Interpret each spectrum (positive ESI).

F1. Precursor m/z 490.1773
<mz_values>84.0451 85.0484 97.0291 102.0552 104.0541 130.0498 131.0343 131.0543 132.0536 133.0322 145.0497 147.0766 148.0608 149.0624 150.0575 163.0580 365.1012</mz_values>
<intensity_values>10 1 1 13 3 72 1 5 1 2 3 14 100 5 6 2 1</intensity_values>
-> Reads as magnesium adduct ion (MgC17H30N4O11+). RT 19 s.

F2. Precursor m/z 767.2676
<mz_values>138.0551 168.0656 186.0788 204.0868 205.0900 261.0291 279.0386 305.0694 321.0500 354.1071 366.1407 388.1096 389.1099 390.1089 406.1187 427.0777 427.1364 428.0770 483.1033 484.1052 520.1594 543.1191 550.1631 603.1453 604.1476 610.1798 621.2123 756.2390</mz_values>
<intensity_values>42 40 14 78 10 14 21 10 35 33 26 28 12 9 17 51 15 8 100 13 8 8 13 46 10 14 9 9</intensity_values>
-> Small ions: 168.0656 C8H10NO3+, 138.0551 C7H8NO2+. Formula: undetermined. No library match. RT 12 s.

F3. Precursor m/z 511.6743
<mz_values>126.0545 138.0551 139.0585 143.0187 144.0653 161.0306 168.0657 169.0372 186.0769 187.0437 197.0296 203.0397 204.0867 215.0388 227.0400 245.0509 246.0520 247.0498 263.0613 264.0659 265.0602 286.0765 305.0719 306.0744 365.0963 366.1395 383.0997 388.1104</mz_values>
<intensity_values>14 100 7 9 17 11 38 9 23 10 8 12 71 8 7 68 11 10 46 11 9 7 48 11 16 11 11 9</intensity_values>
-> Small ions: 168.0657 C8H10NO3+, 144.0653 C6H10NO3+, 138.0551 C7H8NO2+. Formula: undetermined. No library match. RT 12 s.

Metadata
Sample origin: Homo sapiens
Mass spectrometer: maXis
Study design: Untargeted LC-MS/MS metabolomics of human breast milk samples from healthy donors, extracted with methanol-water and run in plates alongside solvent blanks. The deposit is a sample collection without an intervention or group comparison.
This injection: method: positive ESI, C18 RP-UPLC, maXis Impact, 10 uL injection; clinical group: healthy; material: breast milk; extract: methanol-water (4:1)
